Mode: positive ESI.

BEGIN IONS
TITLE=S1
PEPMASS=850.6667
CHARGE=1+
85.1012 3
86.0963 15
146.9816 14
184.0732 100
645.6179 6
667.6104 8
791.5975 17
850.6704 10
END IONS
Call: Probably PC O-42:5, C50H92NO7P, as [M+H]+. Estimated probability 0.86. Eluted at 1938 s.
Assigned peaks: 850.6704: C50H93NO7P+ precursor | 645.6179: C43H81O3+ | 184.0732: C5H15NO4P+ | 86.0963: C5H12N+

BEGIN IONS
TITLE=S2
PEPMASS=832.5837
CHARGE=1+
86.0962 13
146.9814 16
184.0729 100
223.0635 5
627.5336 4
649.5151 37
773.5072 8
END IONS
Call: Ion formula probably C46H84NNaO8P+. Estimated probability 0.61. Eluted at 1941 s.
Assigned peaks: 773.5072: C43H75NaO8P+ (loss of C3H9N) | 627.5336: C41H71O4+ | 146.9814: C2H5NaO4P+ | 86.0962: C5H12N+

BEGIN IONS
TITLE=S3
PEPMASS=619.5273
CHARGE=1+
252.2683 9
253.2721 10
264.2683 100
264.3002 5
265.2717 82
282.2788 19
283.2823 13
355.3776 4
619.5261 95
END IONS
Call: Ion formula C37H72NaO5+; adduct and structure open. This ion alone may not settle the call. Much of the strong signal is not assigned to this ion. Eluted at 1942 s.

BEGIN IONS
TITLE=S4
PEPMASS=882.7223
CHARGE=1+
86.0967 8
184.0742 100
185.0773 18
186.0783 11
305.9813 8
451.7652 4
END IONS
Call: Tentatively the lipid PC O-44:4 (C52H98NO7P, [M+H]+). The selected precursor is its M+2 isotope peak. Estimated probability 0.67. Eluted at 1937 s.

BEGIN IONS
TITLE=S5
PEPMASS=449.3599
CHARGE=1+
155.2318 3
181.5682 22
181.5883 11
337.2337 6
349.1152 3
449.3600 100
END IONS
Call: Ion formula C26H50NaO4+; adduct and structure open. This ion alone may not settle the call. Eluted at 1938 s.

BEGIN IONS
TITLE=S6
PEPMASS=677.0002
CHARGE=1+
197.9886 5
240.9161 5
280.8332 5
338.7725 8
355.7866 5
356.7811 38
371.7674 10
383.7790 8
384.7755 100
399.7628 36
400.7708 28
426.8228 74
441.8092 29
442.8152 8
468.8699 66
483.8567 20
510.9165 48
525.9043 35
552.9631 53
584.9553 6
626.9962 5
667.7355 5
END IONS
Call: Reads as inorganic or metal-containing ion. Estimated probability 0.80. Eluted at 1935 s.

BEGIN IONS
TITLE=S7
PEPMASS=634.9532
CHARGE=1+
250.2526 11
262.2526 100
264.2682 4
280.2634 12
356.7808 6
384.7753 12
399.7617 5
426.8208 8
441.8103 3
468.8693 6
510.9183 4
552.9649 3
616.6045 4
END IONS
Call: Reads as inorganic or metal-containing ion. Estimated probability 0.80. Eluted at 1935 s.

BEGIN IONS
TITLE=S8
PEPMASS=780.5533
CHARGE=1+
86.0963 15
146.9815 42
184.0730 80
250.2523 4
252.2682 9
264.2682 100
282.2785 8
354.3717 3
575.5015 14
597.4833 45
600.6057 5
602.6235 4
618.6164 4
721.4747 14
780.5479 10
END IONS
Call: Ion C44H79NO8P+, likely [M+H]+ of C44H78NO8P; structure open. A better scan would help confirm this. Estimated probability 0.80. Eluted at 1943 s.
Assigned peaks: 780.5479: C44H79NO8P+ precursor | 600.6057: C41H78NO+ | 597.4833: C32H70O7P+ | 575.5015: C37H67O4+ | 282.2785: C18H36NO+ | 264.2682: C18H34N+ | 252.2682: C17H34N+ | 184.0730: C5H15NO4P+ | 86.0963: C5H12N+

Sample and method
Organism: Homo sapiens
Mass spectrometer: Orbitrap Eclipse
Sample: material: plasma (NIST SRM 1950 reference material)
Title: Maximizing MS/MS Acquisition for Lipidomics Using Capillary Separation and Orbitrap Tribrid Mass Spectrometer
Keywords: lipidomics, nanoLC, tribrid instrument
Repository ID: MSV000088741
